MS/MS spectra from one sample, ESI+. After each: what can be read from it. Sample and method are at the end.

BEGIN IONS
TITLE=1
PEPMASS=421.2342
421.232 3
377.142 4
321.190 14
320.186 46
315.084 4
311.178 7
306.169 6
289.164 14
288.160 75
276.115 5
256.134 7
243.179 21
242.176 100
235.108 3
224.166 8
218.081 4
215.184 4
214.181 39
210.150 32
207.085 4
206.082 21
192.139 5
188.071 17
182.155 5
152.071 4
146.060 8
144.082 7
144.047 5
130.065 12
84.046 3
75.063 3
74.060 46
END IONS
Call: Fragments with one fitting formula: 144.082 C10H10N+, 130.065 C9H8N+, 74.060 C3H8NO+. Eluted at 951 s.

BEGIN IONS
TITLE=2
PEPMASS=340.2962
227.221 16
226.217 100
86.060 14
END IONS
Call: Formula candidates: C19H38N3O2+ (score 0.62, explains 76%). Top candidate: [M+H]+ of C19H37N3O2. Assuming C19H38N3O2+: main product ions: 226.217 C14H28NO+, 86.060 C4H8NO+. Eluted at 960 s.

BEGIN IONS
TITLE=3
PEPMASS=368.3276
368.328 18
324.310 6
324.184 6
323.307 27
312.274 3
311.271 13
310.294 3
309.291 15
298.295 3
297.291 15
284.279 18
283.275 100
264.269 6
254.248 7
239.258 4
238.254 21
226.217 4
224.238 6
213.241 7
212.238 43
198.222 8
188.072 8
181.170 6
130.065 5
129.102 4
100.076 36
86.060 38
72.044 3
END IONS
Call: Losses from the precursor: CH3NO to 323.307. Formula candidates: C21H42N3O2+ (score 0.79, explains 85%). Top candidate: [M+H]+ of C21H41N3O2. Assuming C21H42N3O2+: assigned ions: 323.307 C20H39N2O+, 311.271 C18H35N2O2+, 309.291 C19H37N2O+, 297.291 C18H37N2O+, 283.275 C17H35N2O+, 264.269 C18H34N+, 254.248 C16H32NO+, 238.254 C16H32N+, 224.238 C15H30N+, 212.238 C14H30N+, 198.222 C13H28N+, 181.170 C11H21N2+, 130.065 C9H8N+, 100.076 C5H10NO+, 86.060 C4H8NO+. Eluted at 960 s.

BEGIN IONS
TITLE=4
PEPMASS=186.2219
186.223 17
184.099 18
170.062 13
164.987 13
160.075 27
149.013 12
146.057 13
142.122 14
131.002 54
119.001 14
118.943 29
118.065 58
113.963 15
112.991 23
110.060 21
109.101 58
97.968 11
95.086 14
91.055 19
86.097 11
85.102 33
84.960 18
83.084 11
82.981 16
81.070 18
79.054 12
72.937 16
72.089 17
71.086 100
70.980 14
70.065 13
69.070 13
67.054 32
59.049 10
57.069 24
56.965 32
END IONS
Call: Ion formula probably C12H28N+. Much of the strong signal is not assigned to this ion. Eluted at 962 s.

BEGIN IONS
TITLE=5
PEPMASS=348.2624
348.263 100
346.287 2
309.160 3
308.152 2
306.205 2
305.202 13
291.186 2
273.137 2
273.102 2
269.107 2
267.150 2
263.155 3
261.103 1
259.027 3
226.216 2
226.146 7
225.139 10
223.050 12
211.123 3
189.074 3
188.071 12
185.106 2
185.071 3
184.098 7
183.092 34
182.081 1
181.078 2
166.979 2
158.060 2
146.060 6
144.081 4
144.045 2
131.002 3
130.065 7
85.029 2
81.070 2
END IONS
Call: Ion formula probably C18H35N3NaO2+. This ion alone may not settle the call. Eluted at 966 s.

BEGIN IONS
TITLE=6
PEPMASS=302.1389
302.141 7 precursor
287.082 14
285.103 4
283.085 3
276.112 5
273.104 5
263.204 4
255.093 4
242.082 6 C14H12NO3+ (loss of C3H8O)
227.221 4
226.217 6
213.000 4
212.069 11
211.049 3
207.074 4
188.070 4
175.057 5
174.056 48 C10H8NO2+
166.982 5
164.984 4
159.065 15
158.061 100 C10H8NO+
151.008 4
149.012 5
146.060 13 C9H8NO+
144.081 4 C10H10N+
144.044 8
131.002 4
130.066 31 C9H8N+
129.058 15 C9H7N+•
120.045 4
118.067 3
115.038 5
77.006 4
69.070 3
67.055 3
END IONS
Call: C17H20NO4+; most likely C17H19NO4 as [M+H]+. No structure assigned. Eluted at 971 s.

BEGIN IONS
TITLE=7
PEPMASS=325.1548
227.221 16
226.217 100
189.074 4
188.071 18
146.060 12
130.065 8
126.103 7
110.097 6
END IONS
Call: Fragments with one fitting formula: 130.065 C9H8N+, 126.103 C6H12N3+, 110.097 C7H12N+. Eluted at 977 s.

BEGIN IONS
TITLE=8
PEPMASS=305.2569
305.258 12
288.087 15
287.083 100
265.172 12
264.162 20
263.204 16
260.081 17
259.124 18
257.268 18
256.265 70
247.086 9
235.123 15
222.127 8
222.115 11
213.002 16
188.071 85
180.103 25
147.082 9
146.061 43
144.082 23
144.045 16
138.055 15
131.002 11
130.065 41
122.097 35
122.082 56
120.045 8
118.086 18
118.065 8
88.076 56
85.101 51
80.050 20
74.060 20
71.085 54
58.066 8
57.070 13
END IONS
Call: Ion formula probably C17H34N2NaO+. This ion alone may not settle the call. Eluted at 979 s.

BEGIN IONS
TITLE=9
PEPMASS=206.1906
206.191 100 precursor
190.032 2
188.072 2
177.061 1
149.013 1
147.081 24
146.061 4
144.081 1
136.108 3
135.104 22 C9H13N+•
134.097 7 C9H12N+ (loss of C5H12)
133.035 2
132.082 1
131.002 1
130.065 1
125.986 1
121.101 5 C9H13+ (loss of C5H11N)
119.085 11 C9H11+ (loss of C5H13N)
118.078 8 C9H10+•
118.065 2
117.069 1
115.037 1
115.025 2
105.070 1 C8H9+
103.024 1
94.065 1
91.054 2 C7H7+
89.059 2
85.014 1
84.960 5
END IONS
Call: C14H24N+; most likely C14H23N as [M+H]+. No structure assigned. Eluted at 982 s.

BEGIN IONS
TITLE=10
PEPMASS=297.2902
297.291 9 precursor
269.268 20
268.264 100 C17H34NO+ (loss of CH3N)
241.237 3
240.233 24 C15H30NO+ (loss of C3H7N)
228.233 13 C14H30NO+ (loss of C4H7N)
225.242 7
224.238 40 C15H30N+ (loss of C3H7NO)
213.241 6
212.238 35 C14H30N+ (loss of C4H7NO)
210.222 5 C14H28N+ (loss of C4H9NO)
199.225 3
198.223 24 C13H28N+ (loss of C5H9NO)
196.206 5 C13H26N+
115.095 4
114.092 68 C6H12NO+
100.076 30 C5H10NO+
86.060 8 C4H8NO+
END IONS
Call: C18H37N2O+; most likely C18H36N2O as [M+H]+. No structure assigned. Eluted at 991 s.

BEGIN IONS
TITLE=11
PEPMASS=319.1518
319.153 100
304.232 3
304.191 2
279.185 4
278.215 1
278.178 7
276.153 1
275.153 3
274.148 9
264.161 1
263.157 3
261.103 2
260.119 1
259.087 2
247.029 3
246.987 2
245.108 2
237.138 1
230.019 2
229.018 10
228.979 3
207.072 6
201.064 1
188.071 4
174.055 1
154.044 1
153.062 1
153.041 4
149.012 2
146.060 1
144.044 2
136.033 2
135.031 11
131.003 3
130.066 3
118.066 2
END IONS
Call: Fragments with one fitting formula: 130.066 C9H8N+, 118.066 C8H8N+. Possible markers: 130.066 (indole methylene). Eluted at 994 s.

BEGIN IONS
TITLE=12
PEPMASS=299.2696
297.292 9
297.103 9
271.275 5
269.268 24
268.264 100
254.249 9 C16H32NO+ (loss of CH3NO)
241.236 14
240.233 94 C15H30NO+ (loss of C2H5NO)
229.237 7
228.233 47 C14H30NO+ (loss of C3H5NO)
225.241 11
224.238 40 C15H30N+ (loss of C2H5NO2)
213.242 7
212.238 37 C14H30N+ (loss of C3H5NO2)
210.222 19 C14H28N+ (loss of C3H7NO2)
199.226 4
198.222 27 C13H28N+
196.206 16 C13H26N+
147.081 9 C10H11O+
115.094 4
114.092 65 C6H12NO+
100.076 38 C5H10NO+
86.060 9 C4H8NO+
84.081 4 C5H10N+
72.081 4
72.045 3
70.065 5 C4H8N+
58.065 4
END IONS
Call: C17H35N2O2+; most likely C17H34N2O2 as [M+H]+. No structure assigned. Eluted at 996 s.

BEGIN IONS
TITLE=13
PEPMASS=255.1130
241.062 4
240.270 11
227.082 3
223.049 5
216.232 5
214.069 4
213.067 19 C12H9N2O2+ (loss of C3H6)
211.125 4
210.112 4
209.108 29 C14H13N2+ (loss of CH2O2)
195.056 8 C12H7N2O+ (loss of C3H8O)
189.075 6
188.071 82 C11H10NO2+ (loss of C4H5N)
183.091 4
170.062 4
162.033 4
161.030 10
149.012 9
147.063 9
146.060 91 C9H8NO+
145.084 4
144.081 31 C10H10N+
144.044 5 C9H6NO+
143.075 4
133.037 3
131.069 13
131.001 19
130.065 100 C9H8N+
126.055 6 C6H8NO2+
118.066 17 C8H8N+
111.081 3
95.086 5 C7H11+
82.065 4 C5H8N+
80.050 12 C5H6N+
71.086 4
68.049 4 C4H6N+
END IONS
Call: Tentatively 3-(1H-indol-3-yl)-2-pyrrol-1-ylpropanoic acid, O=C(O)C(Cc1c[nH]c2ccccc12)n1cccc1 (C15H14N2O2, [M+H]+). Likely class: Indoles and derivatives. Eluted at 1002 s.
Structure candidates for C15H14N2O2 [M+H]+, most likely first: 3-(1H-indol-3-yl)-2-pyrrol-1-ylpropanoic acid, O=C(O)C(Cc1c[nH]c2ccccc12)n1cccc1 (54%); something else (46%)

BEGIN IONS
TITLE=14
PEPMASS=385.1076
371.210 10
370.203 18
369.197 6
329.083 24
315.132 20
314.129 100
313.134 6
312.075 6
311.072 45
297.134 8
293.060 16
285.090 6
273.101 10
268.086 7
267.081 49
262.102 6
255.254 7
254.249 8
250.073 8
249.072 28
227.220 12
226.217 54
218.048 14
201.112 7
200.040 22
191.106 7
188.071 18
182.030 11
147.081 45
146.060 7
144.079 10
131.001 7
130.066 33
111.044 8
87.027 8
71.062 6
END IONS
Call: Losses from the precursor: C8H13NO5 to 182.030. Fragments with one fitting formula: 130.066 C9H8N+, 111.044 C6H7O2+. Possible markers: 130.066 (indole methylene). Eluted at 1005 s.

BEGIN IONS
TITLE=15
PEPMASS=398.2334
226.217 5
191.107 10 C12H15O2+
188.071 6 C11H10NO2+
148.084 12
147.081 100 C10H11O+
146.059 3
130.066 6 C9H8N+
END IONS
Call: Ion formula probably C24H32NO4+. Eluted at 1009 s.

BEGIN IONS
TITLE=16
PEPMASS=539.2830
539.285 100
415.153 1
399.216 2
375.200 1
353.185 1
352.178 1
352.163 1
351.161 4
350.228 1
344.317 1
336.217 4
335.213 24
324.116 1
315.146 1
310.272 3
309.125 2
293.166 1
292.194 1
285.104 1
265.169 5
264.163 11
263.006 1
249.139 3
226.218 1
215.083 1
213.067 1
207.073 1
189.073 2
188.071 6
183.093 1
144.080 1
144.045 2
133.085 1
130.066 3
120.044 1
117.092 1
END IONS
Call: Fragments with one fitting formula: 130.066 C9H8N+, 117.092 C6H13O2+. Eluted at 1010 s.

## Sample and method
Acquired on: maXis
Preparation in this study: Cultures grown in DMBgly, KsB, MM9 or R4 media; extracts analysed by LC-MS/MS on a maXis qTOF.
Medium: DMBgly
Run type: medium control
Dataset: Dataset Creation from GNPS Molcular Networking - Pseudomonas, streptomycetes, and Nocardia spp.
